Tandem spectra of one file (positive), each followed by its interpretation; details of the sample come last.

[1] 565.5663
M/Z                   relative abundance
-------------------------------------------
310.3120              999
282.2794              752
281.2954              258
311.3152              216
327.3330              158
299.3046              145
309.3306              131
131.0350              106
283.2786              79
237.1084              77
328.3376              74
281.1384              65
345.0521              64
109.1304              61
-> Tentatively N-[2-(hexadecanoylamino)ethyl]octadecanamide, CCCCCCCCCCCCCCCCCC(=O)NCCNC(=O)CCCCCCCCCCCCCCC or a related isomer (C36H72N2O2, [M+H]+). Class: Fatty Acyls. Retention time: 19.1 min.
Peak formulas, by exact mass: 281.2954: C18H37N2+ | 282.2794: C18H36NO+ | 299.3046: C18H39N2O+ | 310.3120: C20H40NO+
Possible structures for C36H72N2O2 [M+H]+ (probability): N-[2-(hexadecanoylamino)ethyl]octadecanamide, CCCCCCCCCCCCCCCCCC(=O)NCCNC(=O)CCCCCCCCCCCCCCC, p=43% | other, p=57%

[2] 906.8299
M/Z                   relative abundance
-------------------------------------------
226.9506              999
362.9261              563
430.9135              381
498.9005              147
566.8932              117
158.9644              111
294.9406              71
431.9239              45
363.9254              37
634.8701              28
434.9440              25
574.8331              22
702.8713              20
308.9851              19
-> Reads as salt cluster ion (C13H13O26Na14+). Retention time: 20.3 min.

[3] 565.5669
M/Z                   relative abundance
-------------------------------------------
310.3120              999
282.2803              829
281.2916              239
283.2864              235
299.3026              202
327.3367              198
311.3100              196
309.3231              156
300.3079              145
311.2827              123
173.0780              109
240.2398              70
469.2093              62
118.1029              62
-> Best ion formula, uncertain: C36H73N2O2+. Retention time: 13.1 min.
Peak formulas, by exact mass: 282.2803: C18H36NO+ | 299.3026: C18H39N2O+ | 309.3231: C20H41N2+ | 310.3120: C20H40NO+ | 327.3367: C20H43N2O+
Possible structures for C36H72N2O2 [M+H]+ (probability): N-[2-(hexadecanoylamino)ethyl]octadecanamide, CCCCCCCCCCCCCCCCCC(=O)NCCNC(=O)CCCCCCCCCCCCCCC, p=32% | N-[4-(hexadecanoylamino)butyl]hexadecanamide, CCCCCCCCCCCCCCCC(=O)NCCCCNC(=O)CCCCCCCCCCCCCCC, p=9% | other, p=59%

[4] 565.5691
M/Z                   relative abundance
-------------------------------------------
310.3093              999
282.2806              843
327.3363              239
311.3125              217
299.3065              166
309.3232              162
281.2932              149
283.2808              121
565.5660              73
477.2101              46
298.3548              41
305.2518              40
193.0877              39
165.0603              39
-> Tentatively N-[2-(hexadecanoylamino)ethyl]octadecanamide, CCCCCCCCCCCCCCCCCC(=O)NCCNC(=O)CCCCCCCCCCCCCCC or a related isomer (C36H72N2O2, [M+H]+). Retention time: 19.5 min.
Peak formulas, by exact mass: 281.2932: C18H37N2+ | 282.2806: C18H36NO+ | 299.3065: C18H39N2O+ | 309.3232: C20H41N2+ | 310.3093: C20H40NO+ | 327.3363: C20H43N2O+ | 565.5660: C36H73N2O2+ precursor
Possible structures for C36H72N2O2 [M+H]+ (probability): N-[2-(hexadecanoylamino)ethyl]octadecanamide, CCCCCCCCCCCCCCCCCC(=O)NCCNC(=O)CCCCCCCCCCCCCCC, p=41% | other, p=59%

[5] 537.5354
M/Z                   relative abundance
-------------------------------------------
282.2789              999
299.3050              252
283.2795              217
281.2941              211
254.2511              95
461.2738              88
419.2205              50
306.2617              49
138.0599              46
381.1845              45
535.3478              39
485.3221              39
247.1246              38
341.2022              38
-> Ion C34H69N2O2+, likely [M+H]+ of C34H68N2O2; structure open. Class: Fatty Acyls. Retention time: 12.9 min.
Peak formulas, by exact mass: 281.2941: C18H37N2+ | 282.2789: C18H36NO+ | 299.3050: C18H39N2O+
Possible structures for C34H68N2O2 [M+H]+ (probability): N-[2-(hexadecanoylamino)ethyl]hexadecanamide, CCCCCCCCCCCCCCCC(=O)NCCNC(=O)CCCCCCCCCCCCCCC, p=50% | other, p=50%

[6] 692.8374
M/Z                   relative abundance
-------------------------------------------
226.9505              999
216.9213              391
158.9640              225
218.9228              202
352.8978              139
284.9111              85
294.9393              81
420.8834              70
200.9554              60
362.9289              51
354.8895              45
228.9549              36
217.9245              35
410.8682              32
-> Likely inorganic or metal-containing ion. Retention time: 20.3 min.

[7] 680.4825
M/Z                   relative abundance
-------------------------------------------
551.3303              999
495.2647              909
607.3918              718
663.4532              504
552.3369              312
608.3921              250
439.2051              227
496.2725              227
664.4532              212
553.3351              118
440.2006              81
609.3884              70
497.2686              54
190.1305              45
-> Best ion formula, uncertain: C42H67NO4P+. Class: Organic phosphoric acids and derivatives. Retention time: 13.2 min.
Peak formulas, by exact mass: 439.2051: C26H32O4P+ | 440.2006: C25H31NO4P+ | 495.2647: C30H40O4P+ | 551.3303: C34H48O4P+ | 607.3918: C38H56O4P+ | 608.3921: C37H55NO4P+ | 663.4532: C42H64O4P+ | 664.4532: C41H63NO4P+

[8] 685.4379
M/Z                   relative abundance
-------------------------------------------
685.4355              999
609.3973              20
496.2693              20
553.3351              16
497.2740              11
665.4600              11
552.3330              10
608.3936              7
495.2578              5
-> Best ion formula, uncertain: C42H63NaO4P+. Class: Organic phosphoric acids and derivatives. This ion alone may not settle the call. Retention time: 13.3 min.
Peak formulas, by exact mass: 495.2578: C28H41NaO4P+ | 497.2740: C28H43NaO4P+ | 685.4355: C42H63NaO4P+ precursor

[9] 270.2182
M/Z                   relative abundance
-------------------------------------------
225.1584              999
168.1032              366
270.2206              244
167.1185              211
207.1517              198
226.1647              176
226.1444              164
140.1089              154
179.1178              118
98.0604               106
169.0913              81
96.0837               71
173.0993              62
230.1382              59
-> Best ion formula, uncertain: C14H28N3O2+. This scan alone may not settle the call. Retention time: 19.7 min.
Peak formulas, by exact mass: 98.0604: C5H8NO+ | 140.1089: C8H14NO+ | 167.1185: C9H15N2O+ | 168.1032: C9H14NO2+ | 225.1584: C12H21N2O2+ | 270.2206: C14H28N3O2+ precursor

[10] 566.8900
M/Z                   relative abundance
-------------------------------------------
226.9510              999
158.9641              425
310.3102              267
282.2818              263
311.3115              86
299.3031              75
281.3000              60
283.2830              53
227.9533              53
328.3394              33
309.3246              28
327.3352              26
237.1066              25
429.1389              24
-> Reads as salt cluster ion (C8O8F12Na5+). Retention time: 20.2 min.

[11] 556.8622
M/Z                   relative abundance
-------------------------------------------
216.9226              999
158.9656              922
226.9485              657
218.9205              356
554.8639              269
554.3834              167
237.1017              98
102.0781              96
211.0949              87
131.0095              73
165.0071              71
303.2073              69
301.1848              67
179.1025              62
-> Likely inorganic or metal-containing ion. Retention time: 20.3 min.

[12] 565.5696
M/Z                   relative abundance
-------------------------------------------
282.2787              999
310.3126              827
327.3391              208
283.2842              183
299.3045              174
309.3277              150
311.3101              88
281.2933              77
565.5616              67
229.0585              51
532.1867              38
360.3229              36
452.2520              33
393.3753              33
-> Tentatively N-[2-(hexadecanoylamino)ethyl]octadecanamide, CCCCCCCCCCCCCCCCCC(=O)NCCNC(=O)CCCCCCCCCCCCCCC or a related isomer (C36H72N2O2, [M+H]+). Retention time: 19.6 min.
Peak formulas, by exact mass: 281.2933: C18H37N2+ | 282.2787: C18H36NO+ | 299.3045: C18H39N2O+ | 309.3277: C20H41N2+ | 310.3126: C20H40NO+ | 327.3391: C20H43N2O+ | 565.5616: C36H73N2O2+ precursor
Possible structures for C36H72N2O2 [M+H]+ (probability): N-[2-(hexadecanoylamino)ethyl]octadecanamide, CCCCCCCCCCCCCCCCCC(=O)NCCNC(=O)CCCCCCCCCCCCCCC, p=42% | other, p=58%

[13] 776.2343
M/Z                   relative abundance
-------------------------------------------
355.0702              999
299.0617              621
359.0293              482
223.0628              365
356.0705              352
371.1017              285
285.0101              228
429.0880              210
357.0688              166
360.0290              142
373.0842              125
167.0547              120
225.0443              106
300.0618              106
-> Likely siloxane background ion. Retention time: 13.5 min.

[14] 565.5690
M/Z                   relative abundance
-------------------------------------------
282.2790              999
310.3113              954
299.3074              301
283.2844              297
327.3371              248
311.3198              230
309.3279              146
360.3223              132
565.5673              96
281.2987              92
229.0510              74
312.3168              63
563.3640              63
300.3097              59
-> Tentatively N-[2-(hexadecanoylamino)ethyl]octadecanamide, CCCCCCCCCCCCCCCCCC(=O)NCCNC(=O)CCCCCCCCCCCCCCC or a related isomer (C36H72N2O2, [M+H]+). This scan alone may not settle the call. Retention time: 19.6 min.
Peak formulas, by exact mass: 282.2790: C18H36NO+ | 299.3074: C18H39N2O+ | 309.3279: C20H41N2+ | 310.3113: C20H40NO+ | 327.3371: C20H43N2O+ | 565.5673: C36H73N2O2+ precursor
Possible structures for C36H72N2O2 [M+H]+ (probability): N-[2-(hexadecanoylamino)ethyl]octadecanamide, CCCCCCCCCCCCCCCCCC(=O)NCCNC(=O)CCCCCCCCCCCCCCC, p=69% | other, p=31%

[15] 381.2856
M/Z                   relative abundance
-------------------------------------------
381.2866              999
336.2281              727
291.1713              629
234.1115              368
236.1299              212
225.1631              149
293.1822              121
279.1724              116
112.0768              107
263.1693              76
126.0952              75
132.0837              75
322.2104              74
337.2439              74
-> Best ion formula, uncertain: C20H37N4O3+. This scan alone may not settle the call. Retention time: 20.1 min.

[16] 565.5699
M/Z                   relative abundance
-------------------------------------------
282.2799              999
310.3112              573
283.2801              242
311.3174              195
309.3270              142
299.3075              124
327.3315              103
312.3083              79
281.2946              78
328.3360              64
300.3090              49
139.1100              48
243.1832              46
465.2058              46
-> Tentatively N-[2-(hexadecanoylamino)ethyl]octadecanamide, CCCCCCCCCCCCCCCCCC(=O)NCCNC(=O)CCCCCCCCCCCCCCC or a related isomer (C36H72N2O2, [M+H]+). This scan alone may not settle the call. Retention time: 19.8 min.
Peak formulas, by exact mass: 139.1100: C9H15O+ | 281.2946: C18H37N2+ | 282.2799: C18H36NO+ | 299.3075: C18H39N2O+ | 309.3270: C20H41N2+ | 310.3112: C20H40NO+
Possible structures for C36H72N2O2 [M+H]+ (probability): N-[2-(hexadecanoylamino)ethyl]octadecanamide, CCCCCCCCCCCCCCCCCC(=O)NCCNC(=O)CCCCCCCCCCCCCCC, p=68% | other, p=32%

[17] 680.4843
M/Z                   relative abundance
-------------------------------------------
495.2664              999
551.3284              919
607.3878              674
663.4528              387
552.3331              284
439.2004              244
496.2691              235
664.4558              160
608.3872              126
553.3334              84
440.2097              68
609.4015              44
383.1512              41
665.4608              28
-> Likely Tris(2,4-di-tert-butylphenyl)phosphate, CC(C)(C)c1ccc(OP(=O)(Oc2ccc(C(C)(C)C)cc2C(C)(C)C)Oc2ccc(C(C)(C)C)cc2C(C)(C)C)c(C(C)(C)C)c1 (C42H63O4P, [M+NH4]+). Retention time: 13.3 min.
Peak formulas, by exact mass: 439.2004: C26H32O4P+ | 495.2664: C30H40O4P+ | 551.3284: C34H48O4P+ | 607.3878: C38H56O4P+ | 608.3872: C37H55NO4P+ | 609.4015: C38H58O4P+ | 663.4528: C42H64O4P+
Possible structures for C42H63O4P [M+NH4]+ (probability): Tris(2,4-di-tert-butylphenyl)phosphate, CC(C)(C)c1ccc(OP(=O)(Oc2ccc(C(C)(C)C)cc2C(C)(C)C)Oc2ccc(C(C)(C)C)cc2C(C)(C)C)c(C(C)(C)C)c1, p=79% | other, p=21%

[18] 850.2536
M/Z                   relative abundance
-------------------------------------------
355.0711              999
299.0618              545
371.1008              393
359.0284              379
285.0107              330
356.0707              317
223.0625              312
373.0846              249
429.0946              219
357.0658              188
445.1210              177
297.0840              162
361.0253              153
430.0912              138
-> Likely siloxane background ion. Retention time: 13.5 min.

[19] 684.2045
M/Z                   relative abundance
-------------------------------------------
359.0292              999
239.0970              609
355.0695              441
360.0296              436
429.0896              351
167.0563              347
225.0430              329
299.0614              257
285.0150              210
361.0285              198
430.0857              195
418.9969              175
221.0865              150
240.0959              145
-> Likely siloxane background ion. Retention time: 13.6 min.

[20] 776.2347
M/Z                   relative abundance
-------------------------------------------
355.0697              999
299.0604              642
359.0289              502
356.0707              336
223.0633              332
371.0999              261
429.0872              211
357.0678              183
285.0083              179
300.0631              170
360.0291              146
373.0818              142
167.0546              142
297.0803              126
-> Likely siloxane background ion. Retention time: 13.4 min.

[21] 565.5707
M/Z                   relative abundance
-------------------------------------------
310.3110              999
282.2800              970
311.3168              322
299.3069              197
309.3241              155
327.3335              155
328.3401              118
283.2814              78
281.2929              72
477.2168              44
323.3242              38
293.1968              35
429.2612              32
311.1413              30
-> Tentatively N-[2-(hexadecanoylamino)ethyl]octadecanamide, CCCCCCCCCCCCCCCCCC(=O)NCCNC(=O)CCCCCCCCCCCCCCC or a related isomer (C36H72N2O2, [M+H]+). Retention time: 19.4 min.
Peak formulas, by exact mass: 281.2929: C18H37N2+ | 282.2800: C18H36NO+ | 299.3069: C18H39N2O+ | 309.3241: C20H41N2+ | 310.3110: C20H40NO+ | 327.3335: C20H43N2O+
Possible structures for C36H72N2O2 [M+H]+ (probability): N-[2-(hexadecanoylamino)ethyl]octadecanamide, CCCCCCCCCCCCCCCCCC(=O)NCCNC(=O)CCCCCCCCCCCCCCC, p=41% | other, p=59%

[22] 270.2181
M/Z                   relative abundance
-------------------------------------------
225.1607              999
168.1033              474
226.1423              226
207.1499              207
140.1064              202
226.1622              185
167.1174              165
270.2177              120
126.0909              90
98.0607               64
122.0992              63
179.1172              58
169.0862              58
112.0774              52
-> Best ion formula, uncertain: C14H28N3O2+. Retention time: 13.2 min.
Peak formulas, by exact mass: 98.0607: C5H8NO+ | 112.0774: C6H10NO+ | 126.0909: C7H12NO+ | 140.1064: C8H14NO+ | 167.1174: C9H15N2O+ | 168.1033: C9H14NO2+ | 207.1499: C12H19N2O+ | 225.1607: C12H21N2O2+ | 270.2177: C14H28N3O2+ precursor

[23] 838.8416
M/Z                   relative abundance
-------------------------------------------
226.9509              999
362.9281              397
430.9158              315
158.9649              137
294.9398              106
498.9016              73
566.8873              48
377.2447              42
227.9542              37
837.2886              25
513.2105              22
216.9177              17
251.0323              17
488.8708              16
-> Reads as salt cluster ion (C12H8O20F6Na11+). Retention time: 20.3 min.

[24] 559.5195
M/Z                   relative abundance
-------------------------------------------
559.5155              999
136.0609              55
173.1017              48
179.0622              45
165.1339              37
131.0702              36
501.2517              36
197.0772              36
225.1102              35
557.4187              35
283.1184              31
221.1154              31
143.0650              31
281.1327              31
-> Best ion formula, uncertain: C34H68N2NaO2+. This ion alone may not settle the call. Retention time: 12.9 min.

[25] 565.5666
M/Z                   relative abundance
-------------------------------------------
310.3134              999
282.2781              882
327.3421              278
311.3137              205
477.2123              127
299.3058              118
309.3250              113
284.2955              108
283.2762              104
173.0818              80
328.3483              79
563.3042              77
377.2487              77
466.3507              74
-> [M+H]+ of C36H72N2O2; probably N-[2-(hexadecanoylamino)ethyl]octadecanamide, CCCCCCCCCCCCCCCCCC(=O)NCCNC(=O)CCCCCCCCCCCCCCC or a near isomer. Class: Fatty Acyls. This scan alone may not settle the call. Retention time: 19.0 min.
Peak formulas, by exact mass: 282.2781: C18H36NO+ | 283.2762: C17H35N2O+ | 284.2955: C18H38NO+ | 299.3058: C18H39N2O+ | 309.3250: C20H41N2+ | 310.3134: C20H40NO+
Possible structures for C36H72N2O2 [M+H]+ (probability): N-[2-(hexadecanoylamino)ethyl]octadecanamide, CCCCCCCCCCCCCCCCCC(=O)NCCNC(=O)CCCCCCCCCCCCCCC, p=73% | other, p=27%

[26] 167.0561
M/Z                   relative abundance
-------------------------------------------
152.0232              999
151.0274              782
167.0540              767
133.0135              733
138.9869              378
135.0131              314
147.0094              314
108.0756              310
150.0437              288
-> Best ion formula, uncertain: C5H11O6+. This scan alone may not settle the call. Much of the strong signal is not assigned to this ion. Retention time: 18.4 min.

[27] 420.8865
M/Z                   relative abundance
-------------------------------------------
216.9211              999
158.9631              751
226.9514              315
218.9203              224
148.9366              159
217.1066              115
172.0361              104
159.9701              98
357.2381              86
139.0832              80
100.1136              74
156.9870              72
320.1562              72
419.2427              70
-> Likely inorganic or metal-containing ion. This scan alone may not settle the call. Retention time: 14.2 min.

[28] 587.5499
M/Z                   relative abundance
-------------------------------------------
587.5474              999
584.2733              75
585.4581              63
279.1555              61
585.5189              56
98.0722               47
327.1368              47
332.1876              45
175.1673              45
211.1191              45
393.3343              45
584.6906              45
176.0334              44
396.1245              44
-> Ion formula C36H72N2NaO2+; adduct and structure open. This ion alone may not settle the call. Retention time: 19.9 min.

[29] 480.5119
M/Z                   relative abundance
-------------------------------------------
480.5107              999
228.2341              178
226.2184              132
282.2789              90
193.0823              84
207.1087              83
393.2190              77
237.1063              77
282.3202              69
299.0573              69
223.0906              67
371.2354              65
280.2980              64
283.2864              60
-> Candidate ion formulas, none certain: C32H66NO+ (34% of fragment height). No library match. Retention time: 13.1 min.

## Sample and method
Source given for the study: Colostethus panamansis
Acquired on: maXis
This injection: setting: ventral skin; extract: ethyl acetate; medium: R2A broth
Study: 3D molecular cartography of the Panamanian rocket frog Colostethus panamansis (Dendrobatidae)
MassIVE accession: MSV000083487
